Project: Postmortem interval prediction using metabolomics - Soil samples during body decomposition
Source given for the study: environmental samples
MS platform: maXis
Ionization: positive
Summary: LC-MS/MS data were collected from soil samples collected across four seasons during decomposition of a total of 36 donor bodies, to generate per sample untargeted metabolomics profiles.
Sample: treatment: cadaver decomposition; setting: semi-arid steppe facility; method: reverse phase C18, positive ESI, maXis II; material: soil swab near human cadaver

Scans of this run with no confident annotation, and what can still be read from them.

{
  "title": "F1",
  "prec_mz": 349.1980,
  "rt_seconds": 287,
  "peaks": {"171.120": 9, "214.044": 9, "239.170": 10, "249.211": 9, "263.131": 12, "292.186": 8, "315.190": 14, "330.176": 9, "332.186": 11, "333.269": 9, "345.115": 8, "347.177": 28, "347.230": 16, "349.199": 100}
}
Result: The ion is C18H30NaO5+. This ion alone may not settle the call.

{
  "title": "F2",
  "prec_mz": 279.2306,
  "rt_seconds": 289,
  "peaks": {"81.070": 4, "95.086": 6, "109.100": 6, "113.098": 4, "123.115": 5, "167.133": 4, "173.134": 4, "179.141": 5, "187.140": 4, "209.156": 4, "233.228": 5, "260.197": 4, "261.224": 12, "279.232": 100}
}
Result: The ion is C18H31O2+.

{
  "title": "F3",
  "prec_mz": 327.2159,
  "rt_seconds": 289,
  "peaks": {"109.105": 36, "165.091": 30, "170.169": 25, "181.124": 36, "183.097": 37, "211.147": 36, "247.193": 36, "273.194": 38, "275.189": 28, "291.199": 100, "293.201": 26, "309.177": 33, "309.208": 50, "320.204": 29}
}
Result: Ion formula probably C18H31O5+. This scan alone may not settle the call. Much of the strong signal is not assigned to this ion.

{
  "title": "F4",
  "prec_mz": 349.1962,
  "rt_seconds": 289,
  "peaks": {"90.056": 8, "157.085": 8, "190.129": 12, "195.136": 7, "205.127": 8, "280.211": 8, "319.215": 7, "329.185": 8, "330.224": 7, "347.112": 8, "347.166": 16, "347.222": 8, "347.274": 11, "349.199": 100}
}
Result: The ion is C18H30NaO5+. This ion alone may not settle the call.

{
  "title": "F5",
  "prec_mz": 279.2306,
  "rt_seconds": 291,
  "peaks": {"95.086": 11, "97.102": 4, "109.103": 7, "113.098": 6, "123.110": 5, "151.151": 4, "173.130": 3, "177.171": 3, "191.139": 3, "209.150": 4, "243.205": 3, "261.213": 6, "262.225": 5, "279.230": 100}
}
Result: Ion formula probably C18H31O2+.

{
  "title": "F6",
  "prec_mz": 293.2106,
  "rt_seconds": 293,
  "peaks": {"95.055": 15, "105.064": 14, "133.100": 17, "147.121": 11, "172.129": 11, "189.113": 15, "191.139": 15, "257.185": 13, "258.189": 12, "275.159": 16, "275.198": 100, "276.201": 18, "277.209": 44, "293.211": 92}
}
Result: The ion is C18H29O3+. This scan alone may not settle the call.

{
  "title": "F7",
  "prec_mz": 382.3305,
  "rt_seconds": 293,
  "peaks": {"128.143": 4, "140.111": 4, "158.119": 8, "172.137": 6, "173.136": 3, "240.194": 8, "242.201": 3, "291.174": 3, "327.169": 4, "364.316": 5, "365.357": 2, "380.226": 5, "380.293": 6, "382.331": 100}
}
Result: Ion formula probably C23H44NO3+.

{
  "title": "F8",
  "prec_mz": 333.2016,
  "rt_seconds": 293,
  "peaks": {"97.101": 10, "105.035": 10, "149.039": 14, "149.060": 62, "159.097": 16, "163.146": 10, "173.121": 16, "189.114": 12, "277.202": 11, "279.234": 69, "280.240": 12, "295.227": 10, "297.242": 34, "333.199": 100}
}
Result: The ion is C18H30NaO4+. This ion alone may not settle the call.

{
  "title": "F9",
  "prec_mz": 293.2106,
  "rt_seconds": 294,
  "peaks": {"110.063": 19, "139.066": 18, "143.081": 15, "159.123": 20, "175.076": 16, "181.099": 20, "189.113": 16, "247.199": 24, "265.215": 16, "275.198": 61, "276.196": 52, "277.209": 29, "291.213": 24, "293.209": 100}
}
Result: Ion formula probably C18H29O3+. Much of the strong signal is not assigned to this ion.

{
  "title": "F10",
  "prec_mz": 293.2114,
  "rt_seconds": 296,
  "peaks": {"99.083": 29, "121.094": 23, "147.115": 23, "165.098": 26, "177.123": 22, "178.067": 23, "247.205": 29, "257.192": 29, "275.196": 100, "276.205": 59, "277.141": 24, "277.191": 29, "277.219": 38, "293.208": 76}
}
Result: The ion is C18H29O3+. This scan alone may not settle the call. Much of the strong signal is not assigned to this ion.

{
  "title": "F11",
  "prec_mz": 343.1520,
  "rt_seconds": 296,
  "peaks": {"105.030": 13, "127.111": [4, "C8H15O+"], "151.082": 3, "163.076": [100, "C10H11O2+"], "164.083": 12, "217.195": 4, "235.207": 4, "241.136": 3, "298.272": 3, "323.230": 6, "341.050": 4, "341.186": 4, "341.216": 3, "341.249": 7}
}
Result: Tentatively Di(propylene glycol) dibenzoate, CC(COCC(C)OC(=O)c1ccccc1)OC(=O)c1ccccc1 (C20H22O5, [M+H]+). (p = 0.59).
Chance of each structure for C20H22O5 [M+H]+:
Di(propylene glycol) dibenzoate, CC(COCC(C)OC(=O)c1ccccc1)OC(=O)c1ccccc1 0.59
2-(2-benzoyloxypropoxy)propyl benzoate, CC(COC(=O)c1ccccc1)OCC(C)OC(=O)c1ccccc1 0.05
not listed 0.36

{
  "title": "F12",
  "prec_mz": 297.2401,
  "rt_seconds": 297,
  "peaks": {"93.066": 14, "95.088": 11, "128.118": 12, "135.110": 11, "179.142": [12, "C12H19O+"], "233.232": 16, "243.204": 12, "261.224": [22, "C18H29O+"], "277.208": 25, "278.221": 24, "279.230": [100, "C18H31O2+"], "280.189": 16, "280.240": 23, "295.223": 13}
}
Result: Ion formula probably C18H33O3+. (p = 0.87)

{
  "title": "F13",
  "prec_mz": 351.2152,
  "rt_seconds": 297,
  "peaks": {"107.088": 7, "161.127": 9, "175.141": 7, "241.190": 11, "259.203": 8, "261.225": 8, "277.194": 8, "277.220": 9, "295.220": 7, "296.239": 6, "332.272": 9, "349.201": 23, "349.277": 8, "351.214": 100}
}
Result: Ion formula probably C20H31O5+.

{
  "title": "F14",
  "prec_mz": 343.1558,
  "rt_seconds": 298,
  "peaks": {"105.034": [10, "C7H5O+"], "111.070": 4, "159.077": 5, "163.075": [100, "C10H11O2+"], "164.088": 7, "173.144": 4, "189.110": 5, "209.056": 5, "241.074": 4, "333.150": 5, "341.166": 5, "341.231": 5, "341.256": 5, "341.280": 5}
}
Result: Likely Di(propylene glycol) dibenzoate, CC(COCC(C)OC(=O)c1ccccc1)OC(=O)c1ccccc1 or a close isomer (C20H22O5, [M+H]+). (p = 0.72).
Chance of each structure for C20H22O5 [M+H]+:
Di(propylene glycol) dibenzoate, CC(COCC(C)OC(=O)c1ccccc1)OC(=O)c1ccccc1 0.43
2-(2-benzoyloxypropoxy)propyl benzoate, CC(COC(=O)c1ccccc1)OCC(C)OC(=O)c1ccccc1 0.03
not listed 0.54

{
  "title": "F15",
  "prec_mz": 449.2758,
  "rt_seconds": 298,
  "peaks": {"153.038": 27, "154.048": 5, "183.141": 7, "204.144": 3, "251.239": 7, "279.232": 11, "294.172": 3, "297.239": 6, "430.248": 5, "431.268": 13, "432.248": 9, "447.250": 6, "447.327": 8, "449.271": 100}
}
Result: Neutral losses: NH3 to 432.248, H2O to 431.268. Formula: undetermined. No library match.

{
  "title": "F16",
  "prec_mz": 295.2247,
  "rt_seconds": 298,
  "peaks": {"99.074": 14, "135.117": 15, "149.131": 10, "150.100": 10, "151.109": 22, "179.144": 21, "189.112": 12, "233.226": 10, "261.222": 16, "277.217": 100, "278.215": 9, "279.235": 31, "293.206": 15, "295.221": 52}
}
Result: Neutral losses: H2O to 277.217. Tentative formulas, best first: C18H31O3+ 0.93. If right, neutral C18H30O3, [M+H]+. Assuming C18H31O3+: main product ions: 277.217 C18H29O2+, 233.226 C17H29+, 179.144 C12H19O+, 149.131 C11H17+, 135.117 C10H15+. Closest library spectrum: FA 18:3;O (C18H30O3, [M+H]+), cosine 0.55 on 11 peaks; too weak to name it.

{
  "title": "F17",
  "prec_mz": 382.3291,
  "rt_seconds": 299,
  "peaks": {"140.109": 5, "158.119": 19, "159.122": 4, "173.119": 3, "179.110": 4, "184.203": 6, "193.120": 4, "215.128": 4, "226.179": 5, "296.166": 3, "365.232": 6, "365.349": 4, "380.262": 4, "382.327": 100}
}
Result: Ion formula probably C23H44NO3+. This scan alone may not settle the call.

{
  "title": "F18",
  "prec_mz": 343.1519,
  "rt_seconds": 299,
  "peaks": {"105.035": [35, "C7H5O+"], "151.140": 7, "162.938": 8, "163.024": 10, "163.076": [100, "C10H11O2+"], "164.076": 7, "171.101": [7, "C9H15O3+"], "229.136": 11, "287.192": 9, "309.206": 8, "325.212": 8, "327.259": 9, "341.197": 9, "341.227": 12}
}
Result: Tentatively Di(propylene glycol) dibenzoate, CC(COCC(C)OC(=O)c1ccccc1)OC(=O)c1ccccc1 (C20H22O5, [M+H]+). Likely class: Benzene and substituted derivatives. (p = 0.52).
Chance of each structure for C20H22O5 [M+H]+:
Di(propylene glycol) dibenzoate, CC(COCC(C)OC(=O)c1ccccc1)OC(=O)c1ccccc1 0.52
2-(2-benzoyloxypropoxy)propyl benzoate, CC(COC(=O)c1ccccc1)OCC(C)OC(=O)c1ccccc1 0.07
3-(3-benzoyloxypropoxy)propyl benzoate, O=C(OCCCOCCCOC(=O)c1ccccc1)c1ccccc1 0.06
not listed 0.35

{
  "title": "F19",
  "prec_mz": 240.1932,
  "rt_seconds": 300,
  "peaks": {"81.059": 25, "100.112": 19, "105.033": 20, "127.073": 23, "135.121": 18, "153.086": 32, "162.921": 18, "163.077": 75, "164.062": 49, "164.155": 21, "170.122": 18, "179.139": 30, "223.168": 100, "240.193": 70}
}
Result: Neutral losses: NH3 to 223.168. Fragments with one fitting formula: 100.112 C6H14N+. Formula: undetermined. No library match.

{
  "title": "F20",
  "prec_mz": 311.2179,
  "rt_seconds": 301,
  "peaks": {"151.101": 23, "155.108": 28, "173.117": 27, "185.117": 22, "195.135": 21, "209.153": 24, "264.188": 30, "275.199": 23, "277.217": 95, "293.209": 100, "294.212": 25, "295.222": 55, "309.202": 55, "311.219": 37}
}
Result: Ion formula probably C18H31O4+. This scan alone may not settle the call. Much of the strong signal is not assigned to this ion.

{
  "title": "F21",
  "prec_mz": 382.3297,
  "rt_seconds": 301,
  "peaks": {"140.096": 2, "158.118": [13, "C8H16NO2+"], "184.206": [3, "C12H26N+"], "198.180": 2, "198.221": [22, "C13H28N+"], "226.179": [6, "C13H24NO2+"], "256.193": [2, "C14H26NO3+"], "270.240": [2, "C16H32NO2+"], "279.234": [2, "C18H31O2+"], "366.233": 2, "380.114": 2, "380.225": 3, "380.312": 3, "382.329": [100, "C23H44NO3+ precursor"]}
}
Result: Ion formula probably C23H44NO3+. (p = 0.63)

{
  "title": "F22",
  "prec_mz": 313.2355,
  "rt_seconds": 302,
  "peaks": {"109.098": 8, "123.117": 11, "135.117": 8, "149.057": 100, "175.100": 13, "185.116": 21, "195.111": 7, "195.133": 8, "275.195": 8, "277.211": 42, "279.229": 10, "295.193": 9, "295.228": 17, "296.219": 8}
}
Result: Ion formula probably C18H33O4+. Much of the strong signal is not assigned to this ion.

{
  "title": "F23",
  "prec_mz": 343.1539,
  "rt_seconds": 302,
  "peaks": {"105.037": 15, "127.102": 4, "163.031": 10, "163.074": [100, "C10H11O2+"], "164.071": 12, "165.117": 4, "169.127": 4, "213.113": [4, "C11H17O4+"], "221.202": 5, "306.211": 4, "323.188": 8, "324.226": 9, "325.221": 6, "341.206": 8}
}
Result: Likely Di(propylene glycol) dibenzoate, CC(COCC(C)OC(=O)c1ccccc1)OC(=O)c1ccccc1 or a close isomer (C20H22O5, [M+H]+). (p = 0.75).
Chance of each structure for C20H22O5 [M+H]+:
Di(propylene glycol) dibenzoate, CC(COCC(C)OC(=O)c1ccccc1)OC(=O)c1ccccc1 0.43
2-(2-benzoyloxypropoxy)propyl benzoate, CC(COC(=O)c1ccccc1)OCC(C)OC(=O)c1ccccc1 0.04
not listed 0.53

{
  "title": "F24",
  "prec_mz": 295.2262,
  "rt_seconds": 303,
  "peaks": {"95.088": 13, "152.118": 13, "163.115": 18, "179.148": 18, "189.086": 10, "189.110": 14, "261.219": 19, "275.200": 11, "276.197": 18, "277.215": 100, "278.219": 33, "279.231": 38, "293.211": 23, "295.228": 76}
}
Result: The ion is C18H31O3+.

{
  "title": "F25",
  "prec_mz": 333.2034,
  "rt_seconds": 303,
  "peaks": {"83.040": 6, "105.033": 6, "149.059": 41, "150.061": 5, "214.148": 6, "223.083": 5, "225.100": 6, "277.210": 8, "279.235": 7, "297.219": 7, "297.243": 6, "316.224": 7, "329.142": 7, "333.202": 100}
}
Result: Ion formula probably C20H29O4+. This scan alone may not settle the call.

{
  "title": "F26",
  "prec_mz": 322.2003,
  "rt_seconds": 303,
  "peaks": {"151.108": 7, "160.066": 6, "230.155": [5, "C15H20NO+"], "258.186": [7, "C17H24NO+"], "262.176": 7, "276.159": [5, "C16H22NO3+"], "276.180": 8, "276.204": 7, "286.170": 11, "288.190": 5, "304.190": [55, "C18H26NO3+"], "305.189": 5, "320.213": 5, "322.200": [100, "C18H28NO4+ precursor"]}
}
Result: Ion formula probably C18H28NO4+. (p = 0.82)

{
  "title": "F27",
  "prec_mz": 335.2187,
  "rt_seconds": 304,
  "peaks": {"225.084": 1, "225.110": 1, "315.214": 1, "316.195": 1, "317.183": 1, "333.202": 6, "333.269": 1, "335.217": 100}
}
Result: C18H32NaO4+; most likely C18H32O4 as [M+Na]+. No structure assigned.

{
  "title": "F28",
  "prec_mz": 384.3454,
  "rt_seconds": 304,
  "peaks": {"142.152": 3, "198.220": [82, "C13H28N+"], "199.226": 11, "256.219": 3, "279.234": 2, "366.273": 2, "366.329": 2, "382.219": 3, "382.262": 2, "382.327": 10, "384.345": [100, "C23H46NO3+ precursor"]}
}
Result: Ion formula probably C23H46NO3+. (p = 0.63)

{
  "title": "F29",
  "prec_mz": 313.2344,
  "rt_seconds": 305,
  "peaks": {"105.034": [15, "C7H5O+"], "113.094": 12, "121.102": [16, "C9H13+"], "147.119": 21, "149.058": [89, "C9H9O2+"], "165.124": 29, "183.138": [19, "C11H19O2+"], "185.119": [57, "C10H17O3+"], "203.123": 12, "259.197": 17, "277.214": [100, "C18H29O2+"], "278.215": 18, "279.232": 27, "295.227": [31, "C18H31O3+"]}
}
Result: Ion formula probably C18H33O4+. (p = 0.69)
